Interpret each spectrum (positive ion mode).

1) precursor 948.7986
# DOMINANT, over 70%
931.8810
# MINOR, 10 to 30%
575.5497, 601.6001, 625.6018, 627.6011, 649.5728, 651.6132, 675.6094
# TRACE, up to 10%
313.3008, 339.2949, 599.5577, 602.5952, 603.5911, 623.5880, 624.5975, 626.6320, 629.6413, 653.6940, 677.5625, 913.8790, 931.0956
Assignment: Tentative composition C61H106NO6+. RT 27.2 min.

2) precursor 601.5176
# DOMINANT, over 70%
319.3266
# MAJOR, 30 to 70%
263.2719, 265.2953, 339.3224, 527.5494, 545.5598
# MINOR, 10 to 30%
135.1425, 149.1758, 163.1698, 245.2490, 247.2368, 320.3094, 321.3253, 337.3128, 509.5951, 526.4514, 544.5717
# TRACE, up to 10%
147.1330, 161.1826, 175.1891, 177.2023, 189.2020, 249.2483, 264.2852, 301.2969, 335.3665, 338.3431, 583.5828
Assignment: Tentative composition C39H69O4+. A better scan would help confirm this. RT 27.3 min.

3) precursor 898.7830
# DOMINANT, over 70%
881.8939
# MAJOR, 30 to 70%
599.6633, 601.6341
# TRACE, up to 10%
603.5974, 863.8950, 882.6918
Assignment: Ion formula C57H104NO6+; adduct and structure open. A better scan would help confirm this. RT 27.3 min.

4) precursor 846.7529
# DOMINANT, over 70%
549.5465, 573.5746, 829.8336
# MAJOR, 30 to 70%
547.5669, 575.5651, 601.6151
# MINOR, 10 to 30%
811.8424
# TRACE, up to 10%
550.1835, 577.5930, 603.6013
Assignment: Tentative composition C53H100NO6+. RT 27.3 min.
Annotated peaks: 577.5930 C39H77O2+

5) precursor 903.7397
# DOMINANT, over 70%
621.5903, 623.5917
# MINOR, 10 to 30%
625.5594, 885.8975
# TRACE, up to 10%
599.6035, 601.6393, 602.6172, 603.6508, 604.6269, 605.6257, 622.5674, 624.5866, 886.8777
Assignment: Tentative composition C57H100NaO6+. A better scan would help confirm this. RT 27.3 min.

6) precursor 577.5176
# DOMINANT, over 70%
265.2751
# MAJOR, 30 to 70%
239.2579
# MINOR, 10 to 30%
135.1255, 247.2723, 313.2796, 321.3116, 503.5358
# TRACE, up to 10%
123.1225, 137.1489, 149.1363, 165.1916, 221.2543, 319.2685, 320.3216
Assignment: Ion formula C37H69O4+; adduct and structure open. A better scan would help confirm this. RT 27.4 min.

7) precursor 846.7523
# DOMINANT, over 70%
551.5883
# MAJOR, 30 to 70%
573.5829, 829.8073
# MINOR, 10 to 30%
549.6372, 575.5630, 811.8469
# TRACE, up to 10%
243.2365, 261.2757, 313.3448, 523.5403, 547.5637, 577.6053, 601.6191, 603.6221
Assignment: Ion formula C53H100NO6+; adduct and structure open. A better scan would help confirm this. RT 27.5 min.

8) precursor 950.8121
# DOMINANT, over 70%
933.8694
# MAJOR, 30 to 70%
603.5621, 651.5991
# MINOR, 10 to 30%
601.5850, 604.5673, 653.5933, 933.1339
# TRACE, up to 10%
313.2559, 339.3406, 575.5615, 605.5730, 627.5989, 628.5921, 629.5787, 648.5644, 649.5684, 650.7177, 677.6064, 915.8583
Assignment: Ion formula C61H108NO6+; adduct and structure open. A better scan would help confirm this. RT 27.5 min.

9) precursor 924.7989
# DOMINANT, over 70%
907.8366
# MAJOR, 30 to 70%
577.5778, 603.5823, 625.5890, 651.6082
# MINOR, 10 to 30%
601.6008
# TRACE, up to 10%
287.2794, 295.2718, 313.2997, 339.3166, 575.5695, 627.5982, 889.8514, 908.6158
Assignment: Ion formula C59H106NO6+; adduct and structure open. A better scan would help confirm this. RT 27.6 min.

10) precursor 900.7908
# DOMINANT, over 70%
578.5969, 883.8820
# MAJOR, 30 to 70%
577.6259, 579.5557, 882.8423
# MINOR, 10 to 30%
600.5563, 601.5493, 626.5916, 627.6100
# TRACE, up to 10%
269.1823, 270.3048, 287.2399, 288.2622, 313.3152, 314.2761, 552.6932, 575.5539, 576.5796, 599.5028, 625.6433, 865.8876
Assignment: Tentative composition C57H104NO6+. The selected precursor is its M+2 isotope peak. RT 27.6 min.

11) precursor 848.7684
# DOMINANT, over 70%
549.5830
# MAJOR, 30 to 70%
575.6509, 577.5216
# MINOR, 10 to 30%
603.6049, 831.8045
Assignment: Tentative composition C53H102NO6+. RT 27.6 min.
Annotated peaks: 603.6049 C41H79O2+; 575.6509 C41H83+

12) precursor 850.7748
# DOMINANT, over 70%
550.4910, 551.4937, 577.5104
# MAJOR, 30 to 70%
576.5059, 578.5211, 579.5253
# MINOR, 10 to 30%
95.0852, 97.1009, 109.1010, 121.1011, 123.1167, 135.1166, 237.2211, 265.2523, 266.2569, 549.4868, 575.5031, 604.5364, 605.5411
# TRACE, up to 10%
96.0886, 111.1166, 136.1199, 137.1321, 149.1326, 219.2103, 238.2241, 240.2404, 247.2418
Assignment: Tentative composition C53H102NO6+. The selected precursor is its M+2 isotope peak. RT 27.7 min.

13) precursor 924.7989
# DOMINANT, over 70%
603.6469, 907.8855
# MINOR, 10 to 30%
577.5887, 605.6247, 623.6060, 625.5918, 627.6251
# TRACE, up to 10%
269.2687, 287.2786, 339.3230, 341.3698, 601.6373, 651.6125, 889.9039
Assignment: Ion formula C59H106NO6+; adduct and structure open. A better scan would help confirm this. RT 27.7 min.

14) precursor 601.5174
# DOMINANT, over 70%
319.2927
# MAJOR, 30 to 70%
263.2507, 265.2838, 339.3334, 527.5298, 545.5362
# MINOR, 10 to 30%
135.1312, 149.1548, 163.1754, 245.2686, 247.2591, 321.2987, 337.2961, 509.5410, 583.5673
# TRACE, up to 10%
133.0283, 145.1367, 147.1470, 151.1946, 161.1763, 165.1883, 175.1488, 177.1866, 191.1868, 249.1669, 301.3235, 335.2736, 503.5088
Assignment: Tentative composition C39H69O4+. RT 27.7 min.

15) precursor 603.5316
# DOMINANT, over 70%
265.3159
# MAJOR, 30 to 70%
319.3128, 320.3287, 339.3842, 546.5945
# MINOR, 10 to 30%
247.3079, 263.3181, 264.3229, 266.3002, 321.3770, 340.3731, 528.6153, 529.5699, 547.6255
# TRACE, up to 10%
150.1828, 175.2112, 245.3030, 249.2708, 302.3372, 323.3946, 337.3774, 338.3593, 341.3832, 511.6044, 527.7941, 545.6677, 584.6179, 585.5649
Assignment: Ion formula C39H71O4+; adduct and structure open. A better scan would help confirm this. RT 27.8 min.

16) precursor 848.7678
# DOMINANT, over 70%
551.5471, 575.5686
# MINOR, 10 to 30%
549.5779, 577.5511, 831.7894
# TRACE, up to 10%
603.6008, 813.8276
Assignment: Tentative composition C53H102NO6+. A better scan would help confirm this. RT 27.8 min.

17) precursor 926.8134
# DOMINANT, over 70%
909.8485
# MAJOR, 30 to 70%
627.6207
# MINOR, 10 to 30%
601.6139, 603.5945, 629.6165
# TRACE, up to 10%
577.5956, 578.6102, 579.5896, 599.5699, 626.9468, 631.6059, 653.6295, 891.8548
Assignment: Ion formula C59H108NO6+; adduct and structure open. A better scan would help confirm this. RT 27.8 min.

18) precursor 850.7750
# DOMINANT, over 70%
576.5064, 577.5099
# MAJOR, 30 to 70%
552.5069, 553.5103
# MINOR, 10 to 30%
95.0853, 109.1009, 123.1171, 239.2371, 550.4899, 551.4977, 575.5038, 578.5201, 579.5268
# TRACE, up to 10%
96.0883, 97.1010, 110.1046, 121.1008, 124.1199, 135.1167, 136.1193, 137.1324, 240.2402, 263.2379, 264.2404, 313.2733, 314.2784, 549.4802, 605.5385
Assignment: Ion formula C53H102NO6+; adduct and structure open. The selected precursor is its M+2 isotope peak. RT 27.9 min.

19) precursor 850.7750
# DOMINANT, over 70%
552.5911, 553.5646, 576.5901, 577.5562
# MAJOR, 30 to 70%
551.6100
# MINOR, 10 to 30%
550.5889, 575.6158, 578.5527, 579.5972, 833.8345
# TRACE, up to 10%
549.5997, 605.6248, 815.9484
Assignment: Tentative composition C53H102NO6+. The selected precursor is its M+2 isotope peak. RT 27.9 min.

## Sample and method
Species: Homo sapiens
MS platform: LTQ Velos ETD
Method: LC-MS/MS lipidomics positive mode
Clinical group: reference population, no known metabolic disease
Material: blood plasma
Title: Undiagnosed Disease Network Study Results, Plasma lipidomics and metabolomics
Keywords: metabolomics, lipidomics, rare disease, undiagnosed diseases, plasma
